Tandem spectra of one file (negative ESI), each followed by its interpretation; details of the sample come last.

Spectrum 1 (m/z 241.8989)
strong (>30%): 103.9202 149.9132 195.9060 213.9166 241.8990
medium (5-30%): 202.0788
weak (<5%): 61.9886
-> Reads as inorganic or metal-containing ion.

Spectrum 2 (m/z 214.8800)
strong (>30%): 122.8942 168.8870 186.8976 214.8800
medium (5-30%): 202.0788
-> Reads as inorganic or metal-containing ion.

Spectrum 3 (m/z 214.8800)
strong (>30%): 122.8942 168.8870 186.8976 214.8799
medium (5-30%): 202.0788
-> Reads as inorganic or metal-containing ion.

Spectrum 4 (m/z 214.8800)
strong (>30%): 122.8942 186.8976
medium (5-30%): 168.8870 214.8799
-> Reads as inorganic or metal-containing ion.

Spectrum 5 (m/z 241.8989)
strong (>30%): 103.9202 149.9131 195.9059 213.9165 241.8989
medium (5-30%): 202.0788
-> Reads as inorganic or metal-containing ion.

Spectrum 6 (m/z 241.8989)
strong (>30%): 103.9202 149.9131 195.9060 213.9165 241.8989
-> Reads as inorganic or metal-containing ion.

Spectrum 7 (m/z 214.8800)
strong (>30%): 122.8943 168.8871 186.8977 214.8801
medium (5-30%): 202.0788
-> Reads as inorganic or metal-containing ion.

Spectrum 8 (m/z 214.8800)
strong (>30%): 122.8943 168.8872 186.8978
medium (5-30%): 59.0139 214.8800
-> Reads as inorganic or metal-containing ion.

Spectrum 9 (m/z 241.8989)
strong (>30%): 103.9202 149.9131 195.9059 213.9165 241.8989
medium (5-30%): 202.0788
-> Reads as inorganic or metal-containing ion.

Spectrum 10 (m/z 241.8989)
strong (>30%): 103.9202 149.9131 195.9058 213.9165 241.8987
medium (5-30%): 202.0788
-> Reads as inorganic or metal-containing ion.

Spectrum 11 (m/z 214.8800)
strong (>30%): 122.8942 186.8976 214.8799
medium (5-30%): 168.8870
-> Reads as inorganic or metal-containing ion.

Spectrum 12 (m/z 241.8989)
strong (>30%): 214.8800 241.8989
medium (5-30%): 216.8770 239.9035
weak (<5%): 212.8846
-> Reads as inorganic or metal-containing ion.

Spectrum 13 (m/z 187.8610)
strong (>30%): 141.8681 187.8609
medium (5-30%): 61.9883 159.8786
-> Reads as inorganic or metal-containing ion.

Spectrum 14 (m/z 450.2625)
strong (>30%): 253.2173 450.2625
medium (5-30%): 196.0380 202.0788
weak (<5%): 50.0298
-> A weak lead: LPE 16:1, C21H42NO7P, [M-H]-.
Peaks: m/z 196.0380 C5H11NO5P-; m/z 253.2173 C16H29O2-; m/z 450.2625 C21H41NO7P- (precursor)

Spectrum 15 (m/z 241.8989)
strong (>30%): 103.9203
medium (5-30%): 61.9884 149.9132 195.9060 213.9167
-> Reads as inorganic or metal-containing ion.

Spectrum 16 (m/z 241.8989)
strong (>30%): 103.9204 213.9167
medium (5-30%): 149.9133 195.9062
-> Reads as inorganic or metal-containing ion.
